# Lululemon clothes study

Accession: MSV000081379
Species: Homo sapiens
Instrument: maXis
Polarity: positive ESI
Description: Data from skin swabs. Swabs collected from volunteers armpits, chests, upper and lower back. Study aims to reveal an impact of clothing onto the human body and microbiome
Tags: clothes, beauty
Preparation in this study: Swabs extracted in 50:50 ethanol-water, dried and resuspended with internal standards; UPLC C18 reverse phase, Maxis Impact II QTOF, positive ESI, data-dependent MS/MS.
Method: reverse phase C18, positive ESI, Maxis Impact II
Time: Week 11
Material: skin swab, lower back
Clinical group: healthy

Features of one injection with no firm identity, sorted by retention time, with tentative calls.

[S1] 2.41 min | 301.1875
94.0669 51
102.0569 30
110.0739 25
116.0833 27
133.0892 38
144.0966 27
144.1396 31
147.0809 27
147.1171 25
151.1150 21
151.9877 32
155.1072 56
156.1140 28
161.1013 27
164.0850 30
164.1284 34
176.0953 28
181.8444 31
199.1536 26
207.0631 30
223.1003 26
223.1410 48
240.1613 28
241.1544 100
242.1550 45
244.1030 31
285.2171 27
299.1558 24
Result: Mass differences fit C6H6 to 223.1410. By mass alone: 102.0569 C4H8NO2+, 94.0669 C6H8N+. Formula: undetermined. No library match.

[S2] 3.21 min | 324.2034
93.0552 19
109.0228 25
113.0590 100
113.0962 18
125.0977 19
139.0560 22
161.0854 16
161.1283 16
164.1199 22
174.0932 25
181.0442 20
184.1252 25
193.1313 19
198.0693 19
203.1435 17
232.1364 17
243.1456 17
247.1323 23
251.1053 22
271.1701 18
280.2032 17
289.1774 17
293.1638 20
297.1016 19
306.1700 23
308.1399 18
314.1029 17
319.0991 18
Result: Mass differences fit CH5N to 293.1638. By mass alone: 125.0977 C8H13O+. Formula: undetermined. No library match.

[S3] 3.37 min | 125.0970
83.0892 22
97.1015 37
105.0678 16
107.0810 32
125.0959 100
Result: C8H13O+; most likely C8H12O as [M+H]+. No structure assigned.

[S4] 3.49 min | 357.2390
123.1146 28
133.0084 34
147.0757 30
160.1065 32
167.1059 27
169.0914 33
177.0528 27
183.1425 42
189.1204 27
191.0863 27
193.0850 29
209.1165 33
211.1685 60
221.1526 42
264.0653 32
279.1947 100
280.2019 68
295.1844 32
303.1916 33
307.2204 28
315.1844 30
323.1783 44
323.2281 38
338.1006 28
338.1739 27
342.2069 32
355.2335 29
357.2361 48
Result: Mass differences fit C6H6 to 279.1947. Formula: undetermined. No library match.

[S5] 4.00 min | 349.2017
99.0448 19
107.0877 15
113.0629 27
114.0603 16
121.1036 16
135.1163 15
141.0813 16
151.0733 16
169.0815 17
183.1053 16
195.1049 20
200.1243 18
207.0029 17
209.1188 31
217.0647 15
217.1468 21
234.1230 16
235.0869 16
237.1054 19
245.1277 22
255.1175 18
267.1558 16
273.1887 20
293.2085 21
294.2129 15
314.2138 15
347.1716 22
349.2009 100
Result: Tentative composition C20H29O5+. This scan alone may not settle the call. Much of the strong signal is not assigned to this ion.

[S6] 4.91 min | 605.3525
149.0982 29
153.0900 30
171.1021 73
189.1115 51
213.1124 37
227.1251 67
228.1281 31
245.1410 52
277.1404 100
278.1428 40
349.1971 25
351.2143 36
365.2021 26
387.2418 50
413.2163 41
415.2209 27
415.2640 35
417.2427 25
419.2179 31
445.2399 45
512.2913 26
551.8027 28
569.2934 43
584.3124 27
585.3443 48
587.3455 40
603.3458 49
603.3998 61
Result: Mass differences fit H2O to 587.3455, HF to 585.3443. Tentative formulas, best first: C31H49N4O8+ (84% of fragment height). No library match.

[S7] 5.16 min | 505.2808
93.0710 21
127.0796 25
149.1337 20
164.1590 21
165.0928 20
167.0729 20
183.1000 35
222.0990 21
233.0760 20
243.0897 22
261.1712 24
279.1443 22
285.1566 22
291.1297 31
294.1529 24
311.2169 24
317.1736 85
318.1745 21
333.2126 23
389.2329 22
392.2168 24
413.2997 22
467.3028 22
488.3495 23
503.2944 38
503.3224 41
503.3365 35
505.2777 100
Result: By mass alone: 149.1337 C11H17+, 93.0710 C7H9+. Formula: undetermined. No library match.

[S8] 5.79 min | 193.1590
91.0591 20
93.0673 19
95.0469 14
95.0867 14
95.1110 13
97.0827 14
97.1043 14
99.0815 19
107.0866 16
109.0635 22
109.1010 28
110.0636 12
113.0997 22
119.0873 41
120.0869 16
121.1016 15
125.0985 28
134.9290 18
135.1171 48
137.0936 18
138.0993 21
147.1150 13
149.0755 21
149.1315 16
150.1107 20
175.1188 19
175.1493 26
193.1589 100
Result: Composition C13H21O+; not identified further.
